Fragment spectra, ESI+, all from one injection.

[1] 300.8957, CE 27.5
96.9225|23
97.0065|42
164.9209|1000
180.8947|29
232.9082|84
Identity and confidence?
Reads as inorganic or metal-containing ion. Confidence 0.80. The spectrum may be mixed. tR 172 s.

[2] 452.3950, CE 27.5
57.0707|146 = C4H9+
71.0863|41 = C5H11+
80.9486|83
89.0604|988
90.9772|47
97.0058|77
97.0087|69
101.0967|112 = C6H13O+
107.0708|162 = C4H11O3+
111.0447|76 = C6H7O2+
117.0551|475 = C5H9O3+
133.0863|638
145.1228|735 = C8H17O2+
149.0236|121
149.1176|177 = C7H17O3+
151.0971|42 = C6H15O4+
155.0705|595 = C8H11O3+
157.0863|193 = C8H13O3+
161.0812|47 = C7H13O4+
163.1333|1000 = C8H19O3+
164.9215|47
167.1283|39
173.0813|143 = C8H13O4+
177.1128|54
195.1236|43 = C8H19O5+
217.1075|326
234.0478|44
234.7359|39
239.1495|235 = C10H23O6+
255.1595|197
261.1342|107
267.1441|62
273.1708|41
317.1962|316
382.3001|39
440.5192|39
Identity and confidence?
Ion C24H54NO6+, likely [M+NH4]+ of C24H50O6; structure open. Confidence 0.77. The spectrum may be mixed. tR 172 s.
Candidates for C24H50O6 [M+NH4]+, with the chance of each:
  CCCCCCCCCCCCCCOCCOCCOCCOCCOCCO (19%)
  CCCCCCCCCCOCCOCCOCCOCCOCCOCCCC (9%)
  other (72%)

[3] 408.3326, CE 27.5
51.0783|21
57.0708|88 = C4H9+
59.0500|57 = C3H7O+
71.0865|36
80.9486|43
85.1019|47 = C6H13+
87.0448|42 = C4H7O2+
89.0604|312
90.9774|41
97.0054|45
97.0087|81
99.1175|29
103.0397|47 = C4H7O3+
107.0706|29
113.1329|23
117.0551|1000 = C5H9O3+
129.1557|22
133.0862|220
135.0656|33
149.0239|35
149.1176|31
161.0813|40
163.0967|148 = C7H15O4+
164.9206|154
177.1129|40
191.0917|39
195.1233|257 = C8H19O5+
222.8798|81
223.1180|275 = C9H19O6+
224.8768|80
238.8513|28
239.1753|28
251.0472|721
311.1048|124
345.1196|25
397.2168|27
Identity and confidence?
Ion C21H46NO6+, likely [M+NH4]+ of C21H42O6; structure open. Class: Carboxylic acids and derivatives. Confidence 0.81. The spectrum may be mixed. tR 173 s.
Candidates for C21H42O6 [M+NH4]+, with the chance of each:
  methyl 2-[2-[2-(2-dodecoxyethoxy)ethoxy]ethoxy]acetate, CCCCCCCCCCCCOCCOCCOCCOCC(=O)OC (43%)
  other (57%)

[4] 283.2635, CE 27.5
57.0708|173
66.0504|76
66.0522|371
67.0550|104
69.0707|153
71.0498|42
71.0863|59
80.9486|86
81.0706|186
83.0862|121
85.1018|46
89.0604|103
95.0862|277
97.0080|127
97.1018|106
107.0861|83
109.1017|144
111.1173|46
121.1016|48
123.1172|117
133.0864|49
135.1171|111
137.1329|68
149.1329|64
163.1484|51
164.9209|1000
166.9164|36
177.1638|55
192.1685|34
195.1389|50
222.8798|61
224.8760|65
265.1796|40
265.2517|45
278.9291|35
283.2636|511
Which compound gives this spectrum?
Ion C18H35O2+, likely [M+H]+ of C18H34O2; structure open. The spectrum may be mixed. tR 174 s.

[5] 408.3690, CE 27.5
57.0708|99 = C4H9+
58.9911|20
59.0500|62 = C3H7O+
71.0864|37
77.0749|22
80.9486|34
85.1019|54 = C6H13+
87.0448|50 = C4H7O2+
89.0604|235
90.9773|53
91.0707|22
97.0076|71
103.0396|20
107.0710|40 = C4H11O3+
117.0551|1000 = C5H9O3+
133.0863|158
135.0660|32
149.1178|21
163.0970|127 = C7H15O4+
164.9210|181
177.1127|47
191.0920|30
195.1232|190 = C8H19O5+
222.8794|114
223.1182|289
224.8764|64
251.0473|787
311.1050|85
362.8058|22
Identity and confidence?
Tentative composition C22H50NO5+. This spectrum alone may not be enough to confirm it. Confidence 0.72. The spectrum may be mixed. tR 175 s.
Candidates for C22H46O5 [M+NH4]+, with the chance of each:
  2-[2-[2-(2-tetradecoxyethoxy)ethoxy]ethoxy]ethanol, CCCCCCCCCCCCCCOCCOCCOCCOCCO (19%)
  other (81%)

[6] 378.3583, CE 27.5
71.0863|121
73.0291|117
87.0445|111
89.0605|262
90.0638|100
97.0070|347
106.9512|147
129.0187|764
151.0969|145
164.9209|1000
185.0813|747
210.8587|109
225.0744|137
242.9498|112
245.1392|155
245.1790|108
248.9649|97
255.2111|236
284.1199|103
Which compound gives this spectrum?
Tentative composition C21H48NO4+. The spectrum may be mixed. tR 178 s.

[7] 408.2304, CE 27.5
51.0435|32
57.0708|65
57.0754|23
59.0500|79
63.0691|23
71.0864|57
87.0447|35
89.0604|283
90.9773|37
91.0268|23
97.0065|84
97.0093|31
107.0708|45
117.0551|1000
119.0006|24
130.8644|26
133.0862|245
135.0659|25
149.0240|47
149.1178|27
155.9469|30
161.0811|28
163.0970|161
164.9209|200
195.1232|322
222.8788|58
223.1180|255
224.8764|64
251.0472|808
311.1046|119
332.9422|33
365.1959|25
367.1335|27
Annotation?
Low-mass fragments fit 163.0970 C7H15O4+, 133.0862 C6H13O3+, 117.0551 C5H9O3+, 89.0604 C4H9O2+. Often a marker: 133.0862 (polyethylene glycol unit), 89.0604 (polyethylene glycol unit); isomers are possible. The spectrum may be mixed. tR 178 s.

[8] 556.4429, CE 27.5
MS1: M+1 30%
57.0708|87 = C4H9+
69.0734|41
71.0864|239 = C5H11+
80.9486|123
85.1018|166 = C6H13+
89.0604|1000 = C4H9O2+
90.9774|131
91.0761|71 = C4H11O2+
97.0073|249
107.0709|100 = C4H11O3+
117.0915|61 = C6H13O2+
133.0863|694 = C6H13O3+
149.1176|172 = C7H17O3+
158.9645|173
164.9207|56
177.1125|182 = C8H17O4+
215.8669|45
216.9229|247
226.9520|219
234.7336|46
294.8798|60
392.1150|49
514.3079|44
What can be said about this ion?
Tentatively Octaethylene glycol monododecyl ether, CCCCCCCCCCCCOCCOCCOCCOCCOCCOCCOCCOCCO or a related isomer (C28H58O9, [M+NH4]+). Class: Organooxygen compounds. Confidence 0.59. tR 179 s.
Candidates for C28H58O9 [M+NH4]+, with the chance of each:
  Octaethylene glycol monododecyl ether, CCCCCCCCCCCCOCCOCCOCCOCCOCCOCCOCCOCCO (59%)
  CCCCCCCOCCOCCOCCOCCOCCOCCOCCOCCOCCCCC (6%)
  CCCCCCOCCOCCOCCOCCOCCOCCOCCOCCOCCCCCC (3%)
  other (32%)

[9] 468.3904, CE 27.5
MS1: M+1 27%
56.0331|21
57.0708|167 = C4H9+
69.0707|35
71.0863|158 = C5H11+
73.0656|27
80.9486|134
85.1019|158 = C6H13+
87.0449|37
87.0810|23
89.0604|1000
90.9773|72
97.0088|63
99.1175|44 = C7H15+
101.0139|21
107.0709|70 = C4H11O3+
113.1331|37
117.0914|37
121.1230|41
128.9543|42
133.0863|684
149.1179|124 = C7H17O3+
158.9646|32
164.9210|48
169.1956|28
177.1126|169
195.1225|32
206.8948|41
216.9232|83
221.0831|22
224.8762|31
239.1496|34
257.2484|30
283.1759|142 = C12H27O7+
304.1500|21
369.4521|23
What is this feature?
Tentatively Hexaethylene glycol monododecyl ether, CCCCCCCCCCCCOCCOCCOCCOCCOCCOCCO or a related isomer (C24H50O7, [M+NH4]+). Class: Organooxygen compounds. Confidence 0.52. tR 179 s.
Candidates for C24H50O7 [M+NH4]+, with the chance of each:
  Hexaethylene glycol monododecyl ether, CCCCCCCCCCCCOCCOCCOCCOCCOCCOCCO (41%)
  CCCCCCCCCCC(C)OCCOCCOCCOCCOCCOCCO (in silico) (3%)
  other (56%)

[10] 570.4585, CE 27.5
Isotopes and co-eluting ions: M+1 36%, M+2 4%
66.0310|311
66.0329|480
74.9823|59
80.9488|53
87.0447|259 = C4H7O2+
89.0604|971 = C4H9O2+
97.0052|116
97.0084|194
128.8501|63
131.0708|108 = C6H11O3+
133.0863|1000 = C6H13O3+
149.1177|180 = C7H17O3+
177.1128|248 = C8H17O4+
269.0949|82
304.6682|67
306.8541|78
363.0155|69
469.9915|64
490.5024|66
Identity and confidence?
Ion C29H64NO9+, likely [M+NH4]+ of C29H60O9; structure open. A better scan would help confirm this. Confidence 0.78. tR 179 s.
Candidates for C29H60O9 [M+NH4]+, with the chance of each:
  CCCCCCCCCCCCCOCCOCCOCCOCCOCCOCCOCCOCCO (35%)
  CC(C)CCCCCCCCCCOCCOCCOCCOCCOCCOCCOCCOCCO (4%)
  other (61%)

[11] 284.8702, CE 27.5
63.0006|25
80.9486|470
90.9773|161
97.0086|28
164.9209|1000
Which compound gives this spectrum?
Reads as inorganic or metal-containing ion. Confidence 0.80. The spectrum may be mixed. tR 180 s.

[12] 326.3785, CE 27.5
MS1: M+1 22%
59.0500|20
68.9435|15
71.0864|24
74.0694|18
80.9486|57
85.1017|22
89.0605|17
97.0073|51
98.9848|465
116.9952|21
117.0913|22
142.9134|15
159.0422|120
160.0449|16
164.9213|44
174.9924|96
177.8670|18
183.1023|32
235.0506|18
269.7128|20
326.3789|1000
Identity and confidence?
Tentative composition C22H48N+. This spectrum alone may not be enough to confirm it. tR 180 s.

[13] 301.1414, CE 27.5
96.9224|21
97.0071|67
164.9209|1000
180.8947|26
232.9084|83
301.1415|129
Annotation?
The ion is C16H22NaO4+. Another ion of the same compound would help confirm this. Much of the strong signal is not assigned to this ion. The spectrum may be mixed. tR 182 s.

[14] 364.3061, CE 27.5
57.0707|91 = C4H9+
59.0500|63 = C3H7O+
66.0066|275
71.0863|78 = C5H11+
73.0291|41 = C3H5O2+
80.9485|30
82.9457|46
85.1019|32
87.0447|39
89.0604|152
90.9773|154
90.9936|22
94.0255|20
97.0086|40
103.0395|25
107.0708|67 = C4H11O3+
109.9846|21
117.0551|1000 = C5H9O3+
119.0708|107 = C5H11O3+
133.0862|27
147.0655|39
149.0234|25
151.0967|209 = C6H15O4+
158.9645|28
164.9209|202
179.0918|240 = C7H15O5+
180.8951|32
251.0471|32
252.0502|80
306.8520|280
331.6849|26
346.2635|24
349.4188|24
353.2569|21
What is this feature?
Tentatively methyl 2-[2-(2-dodecoxyethoxy)ethoxy]acetate, CCCCCCCCCCCCOCCOCCOCC(=O)OC or a related isomer (C19H38O5, [M+NH4]+). Confidence 0.53. The spectrum may be mixed. tR 182 s.
Candidates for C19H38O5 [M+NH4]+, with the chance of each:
  methyl 2-[2-(2-dodecoxyethoxy)ethoxy]acetate, CCCCCCCCCCCCOCCOCCOCC(=O)OC (53%)
  other (47%)

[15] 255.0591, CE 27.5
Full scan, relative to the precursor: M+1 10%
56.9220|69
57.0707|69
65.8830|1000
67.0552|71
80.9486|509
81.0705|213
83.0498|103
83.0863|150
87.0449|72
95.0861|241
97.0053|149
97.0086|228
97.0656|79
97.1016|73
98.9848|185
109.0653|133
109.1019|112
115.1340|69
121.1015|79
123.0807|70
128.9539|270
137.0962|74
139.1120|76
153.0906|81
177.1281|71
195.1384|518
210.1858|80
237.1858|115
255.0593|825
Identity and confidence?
No confident match or formula. tR 183 s.

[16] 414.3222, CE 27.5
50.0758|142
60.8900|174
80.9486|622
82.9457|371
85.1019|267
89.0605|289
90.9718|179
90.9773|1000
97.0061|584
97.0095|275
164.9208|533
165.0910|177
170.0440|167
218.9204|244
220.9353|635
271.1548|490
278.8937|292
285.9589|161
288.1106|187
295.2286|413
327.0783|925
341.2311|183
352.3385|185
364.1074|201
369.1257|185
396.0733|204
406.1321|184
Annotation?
Tentative composition C23H44NO5+. Much of the strong signal is not assigned to this ion. The spectrum may be mixed. tR 183 s.

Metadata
Species: Homo sapiens
MS platform: Thermo Q Exactive Orbitrap
Study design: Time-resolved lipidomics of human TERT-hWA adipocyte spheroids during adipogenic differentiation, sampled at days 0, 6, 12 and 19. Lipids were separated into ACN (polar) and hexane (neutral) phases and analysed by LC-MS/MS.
Sample: extract: hexane phase; treatment: adipogenic differentiation cocktail; strain: TERT-hWA; material: Adipocyte spheroids; method: hexane phase; reversed phase C18; positive mode; time: day 0
Project: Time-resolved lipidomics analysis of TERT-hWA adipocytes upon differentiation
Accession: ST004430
